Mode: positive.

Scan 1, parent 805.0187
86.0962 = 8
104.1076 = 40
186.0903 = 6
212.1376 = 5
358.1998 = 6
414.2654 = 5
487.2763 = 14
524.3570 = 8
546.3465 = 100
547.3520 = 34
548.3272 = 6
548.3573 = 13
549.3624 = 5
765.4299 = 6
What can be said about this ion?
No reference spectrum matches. Formula: undetermined. Low-mass fragments fit 104.1076 C5H14NO+, 86.0962 C5H12N+. Commonly read as 104.1076 (choline), though other structures fit. Elutes at 7.4 min.

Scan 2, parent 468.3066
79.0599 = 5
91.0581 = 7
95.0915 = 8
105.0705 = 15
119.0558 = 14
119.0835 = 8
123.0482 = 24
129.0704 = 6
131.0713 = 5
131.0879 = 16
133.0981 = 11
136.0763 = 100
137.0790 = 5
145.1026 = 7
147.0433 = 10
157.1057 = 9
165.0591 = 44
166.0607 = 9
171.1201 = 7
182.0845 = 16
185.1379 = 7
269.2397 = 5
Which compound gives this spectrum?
Ion formula probably C29H42NO4+. Much of the strong signal is not assigned to this ion. Elutes at 7.5 min.

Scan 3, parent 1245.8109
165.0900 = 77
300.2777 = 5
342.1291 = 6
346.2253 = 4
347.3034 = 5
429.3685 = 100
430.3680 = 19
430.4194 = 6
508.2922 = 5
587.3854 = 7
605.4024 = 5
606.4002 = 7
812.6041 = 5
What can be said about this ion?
Ion formula probably C70H117O18+. Elutes at 7.5 min.
Annotated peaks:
  429.3685: C29H49O2+
  165.0900: C10H13O2+

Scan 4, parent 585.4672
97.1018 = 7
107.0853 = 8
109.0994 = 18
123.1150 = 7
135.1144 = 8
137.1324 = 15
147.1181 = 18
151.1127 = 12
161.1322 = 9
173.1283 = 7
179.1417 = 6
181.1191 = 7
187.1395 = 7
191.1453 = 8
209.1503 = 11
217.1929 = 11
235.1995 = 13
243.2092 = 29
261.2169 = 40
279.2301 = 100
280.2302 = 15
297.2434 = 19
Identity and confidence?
Ion formula probably C34H65O7+. Elutes at 7.6 min.
Annotated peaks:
  297.2434: C18H33O3+
  279.2301: C18H31O2+
  243.2092: C18H27+
  217.1929: C16H25+
  179.1417: C12H19O+
  161.1322: C12H17+
  151.1127: C10H15O+
  137.1324: C10H17+
  107.0853: C8H11+
  97.1018: C7H13+

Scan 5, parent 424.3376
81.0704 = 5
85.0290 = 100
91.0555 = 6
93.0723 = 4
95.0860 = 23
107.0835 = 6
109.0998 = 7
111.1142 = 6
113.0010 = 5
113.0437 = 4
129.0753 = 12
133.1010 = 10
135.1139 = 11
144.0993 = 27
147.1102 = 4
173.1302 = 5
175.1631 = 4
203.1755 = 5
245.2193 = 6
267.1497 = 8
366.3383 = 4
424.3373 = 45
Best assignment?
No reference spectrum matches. Formula: undetermined. Low-mass fragments fit 133.1010 C10H13+, 95.0860 C7H11+, 85.0290 C4H5O2+, 81.0704 C6H9+. Elutes at 7.8 min.

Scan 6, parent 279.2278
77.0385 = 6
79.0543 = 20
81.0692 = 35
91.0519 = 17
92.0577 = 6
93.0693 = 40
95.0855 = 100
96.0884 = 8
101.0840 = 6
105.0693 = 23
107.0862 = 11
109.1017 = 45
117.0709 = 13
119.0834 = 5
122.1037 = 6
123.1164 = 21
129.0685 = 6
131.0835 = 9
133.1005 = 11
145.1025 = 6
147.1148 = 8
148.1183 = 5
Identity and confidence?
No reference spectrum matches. Formula: undetermined. Low-mass fragments fit 79.0543 C6H7+, 77.0385 C6H5+. Elutes at 7.9 min.

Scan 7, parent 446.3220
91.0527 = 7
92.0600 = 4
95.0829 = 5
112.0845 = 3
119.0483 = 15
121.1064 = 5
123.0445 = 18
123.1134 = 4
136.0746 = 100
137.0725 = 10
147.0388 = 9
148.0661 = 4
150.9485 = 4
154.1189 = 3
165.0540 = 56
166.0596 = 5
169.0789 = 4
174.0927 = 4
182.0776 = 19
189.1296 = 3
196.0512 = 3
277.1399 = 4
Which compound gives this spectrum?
Ion formula probably C27H44NO4+. A better scan would help confirm this. Elutes at 8.0 min.
Annotated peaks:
  165.0540: C9H9O3+
  136.0746: C8H10NO+
  123.0445: C7H7O2+
  119.0483: C8H7O+

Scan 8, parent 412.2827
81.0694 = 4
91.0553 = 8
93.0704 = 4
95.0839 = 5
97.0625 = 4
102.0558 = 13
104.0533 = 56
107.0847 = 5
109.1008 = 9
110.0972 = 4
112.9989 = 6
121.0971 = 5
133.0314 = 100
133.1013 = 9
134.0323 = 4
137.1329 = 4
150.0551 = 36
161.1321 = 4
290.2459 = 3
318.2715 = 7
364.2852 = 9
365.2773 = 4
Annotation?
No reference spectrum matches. Formula: undetermined. Low-mass fragments fit 133.1013 C10H13+, 109.1008 C8H13+, 102.0558 C4H8NO2+. Elutes at 8.0 min.

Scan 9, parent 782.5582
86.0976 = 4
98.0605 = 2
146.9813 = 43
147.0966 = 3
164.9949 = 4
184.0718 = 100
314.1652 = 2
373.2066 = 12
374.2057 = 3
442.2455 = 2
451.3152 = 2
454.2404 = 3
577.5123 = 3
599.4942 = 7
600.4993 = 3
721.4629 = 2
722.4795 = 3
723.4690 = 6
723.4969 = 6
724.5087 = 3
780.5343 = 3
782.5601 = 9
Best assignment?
Ion formula probably C42H82NNaO8P+. Elutes at 8.1 min.
Annotated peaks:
  782.5601: C42H82NNaO8P+ (precursor)
  723.4969: C39H73NaO8P+ loss of C3H9N
  146.9813: C2H5NaO4P+

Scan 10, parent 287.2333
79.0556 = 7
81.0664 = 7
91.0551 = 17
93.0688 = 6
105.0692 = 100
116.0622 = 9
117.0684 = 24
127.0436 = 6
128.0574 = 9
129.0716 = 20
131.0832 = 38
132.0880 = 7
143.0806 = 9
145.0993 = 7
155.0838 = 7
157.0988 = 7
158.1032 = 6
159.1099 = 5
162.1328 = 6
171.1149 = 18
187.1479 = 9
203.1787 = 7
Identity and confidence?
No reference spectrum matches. Formula: undetermined. Elutes at 8.2 min.

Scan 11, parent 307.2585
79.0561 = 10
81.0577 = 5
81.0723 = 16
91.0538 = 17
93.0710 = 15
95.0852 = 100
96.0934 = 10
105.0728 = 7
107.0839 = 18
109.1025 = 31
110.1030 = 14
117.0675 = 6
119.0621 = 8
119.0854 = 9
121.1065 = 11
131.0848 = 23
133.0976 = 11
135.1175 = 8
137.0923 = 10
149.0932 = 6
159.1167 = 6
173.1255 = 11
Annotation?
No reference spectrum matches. Formula: undetermined. Low-mass fragments fit 95.0852 C7H11+, 91.0538 C7H7+. Commonly read as 91.0538 (benzyl or tropylium), though other structures fit. Elutes at 8.5 min.

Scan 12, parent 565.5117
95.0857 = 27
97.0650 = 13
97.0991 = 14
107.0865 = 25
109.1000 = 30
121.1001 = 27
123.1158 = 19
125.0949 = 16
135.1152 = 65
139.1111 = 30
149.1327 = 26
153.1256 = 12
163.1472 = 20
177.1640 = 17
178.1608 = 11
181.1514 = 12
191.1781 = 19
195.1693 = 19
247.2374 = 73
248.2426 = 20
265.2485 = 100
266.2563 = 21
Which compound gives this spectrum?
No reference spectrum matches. Formula: undetermined. Low-mass fragments fit 149.1327 C11H17+, 107.0865 C8H11+, 95.0857 C7H11+. Elutes at 8.8 min.

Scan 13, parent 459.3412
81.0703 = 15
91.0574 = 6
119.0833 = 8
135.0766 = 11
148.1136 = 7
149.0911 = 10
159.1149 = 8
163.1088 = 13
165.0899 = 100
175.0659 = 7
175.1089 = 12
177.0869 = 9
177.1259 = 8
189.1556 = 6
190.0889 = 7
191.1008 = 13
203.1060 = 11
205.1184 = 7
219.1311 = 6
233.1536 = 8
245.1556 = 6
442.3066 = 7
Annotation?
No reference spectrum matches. Formula: undetermined. Low-mass fragments fit 149.0911 C5H13N2O3+, 81.0703 C6H9+. Elutes at 8.9 min.

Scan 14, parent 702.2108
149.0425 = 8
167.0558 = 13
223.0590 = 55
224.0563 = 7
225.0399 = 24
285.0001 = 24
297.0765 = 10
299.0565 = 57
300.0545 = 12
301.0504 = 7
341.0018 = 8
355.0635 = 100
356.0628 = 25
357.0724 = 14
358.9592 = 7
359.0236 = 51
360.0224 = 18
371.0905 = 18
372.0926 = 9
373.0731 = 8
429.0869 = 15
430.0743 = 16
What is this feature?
Likely siloxane background ion. Elutes at 9.7 min.

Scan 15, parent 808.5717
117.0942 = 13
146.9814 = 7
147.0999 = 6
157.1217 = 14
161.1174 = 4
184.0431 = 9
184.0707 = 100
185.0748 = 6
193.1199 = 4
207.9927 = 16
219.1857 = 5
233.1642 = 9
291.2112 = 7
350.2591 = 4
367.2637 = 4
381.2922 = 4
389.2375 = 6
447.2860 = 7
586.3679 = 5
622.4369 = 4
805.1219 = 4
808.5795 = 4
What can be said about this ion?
Ion formula probably C42H83NO11P+. Elutes at 9.8 min.

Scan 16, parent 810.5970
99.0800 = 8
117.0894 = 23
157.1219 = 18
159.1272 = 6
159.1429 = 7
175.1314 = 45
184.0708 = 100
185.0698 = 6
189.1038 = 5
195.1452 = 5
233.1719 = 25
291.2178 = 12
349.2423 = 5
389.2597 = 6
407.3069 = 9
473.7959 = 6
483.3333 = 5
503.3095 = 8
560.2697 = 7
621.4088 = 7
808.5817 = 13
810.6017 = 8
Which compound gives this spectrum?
Ion formula probably C46H85NO8P+. A better scan would help confirm this. Elutes at 9.8 min.

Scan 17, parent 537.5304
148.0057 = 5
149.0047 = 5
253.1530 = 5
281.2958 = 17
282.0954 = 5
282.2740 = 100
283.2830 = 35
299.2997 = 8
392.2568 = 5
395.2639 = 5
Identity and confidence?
Ion formula probably C34H69N2O2+. A better scan would help confirm this. Much of the strong signal is not assigned to this ion. Elutes at 10.1 min.

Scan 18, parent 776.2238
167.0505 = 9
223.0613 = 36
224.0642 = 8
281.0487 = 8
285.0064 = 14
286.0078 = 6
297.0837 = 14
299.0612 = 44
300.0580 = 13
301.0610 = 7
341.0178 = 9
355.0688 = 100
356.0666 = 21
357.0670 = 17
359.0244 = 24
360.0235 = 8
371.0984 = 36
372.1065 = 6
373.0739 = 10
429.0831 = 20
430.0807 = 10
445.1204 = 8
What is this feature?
Likely siloxane background ion. Elutes at 10.2 min.

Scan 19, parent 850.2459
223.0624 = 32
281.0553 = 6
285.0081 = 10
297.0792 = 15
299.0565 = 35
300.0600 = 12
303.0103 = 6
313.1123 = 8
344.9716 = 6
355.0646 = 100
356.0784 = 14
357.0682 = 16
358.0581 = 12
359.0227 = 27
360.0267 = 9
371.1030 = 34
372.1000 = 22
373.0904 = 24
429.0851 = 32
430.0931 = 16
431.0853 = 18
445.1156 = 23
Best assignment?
Likely siloxane background ion. A better scan would help confirm this. Elutes at 10.7 min.

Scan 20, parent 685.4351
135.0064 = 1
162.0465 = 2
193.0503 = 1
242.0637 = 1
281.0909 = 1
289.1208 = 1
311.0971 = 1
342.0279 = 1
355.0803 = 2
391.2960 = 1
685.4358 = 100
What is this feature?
Ion formula probably C42H63NaO4P+. Another ion of the same compound would help confirm this. Elutes at 11.7 min.

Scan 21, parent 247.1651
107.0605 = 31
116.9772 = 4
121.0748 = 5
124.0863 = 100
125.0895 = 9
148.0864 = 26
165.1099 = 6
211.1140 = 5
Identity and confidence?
Ion formula probably C12H19N6+. Elutes at 13.4 min.
Annotated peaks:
  148.0864: C8H10N3+ loss of C4H9N3
  124.0863: C6H10N3+
  121.0748: C7H9N2+
  107.0605: C6H7N2+

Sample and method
Organism or sample type: Mus musculus
Mass spectrometer: maXis
Preparation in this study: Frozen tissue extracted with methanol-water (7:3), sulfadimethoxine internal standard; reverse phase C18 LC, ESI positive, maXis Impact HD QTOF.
Health: healthy
Extract: methanol-water (7:3)
Method: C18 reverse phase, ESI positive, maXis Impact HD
Material: ileum
Background: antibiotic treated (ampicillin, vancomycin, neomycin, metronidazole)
Treatment: vehicle gavage
Project: Antibiotic Mice All Tissue
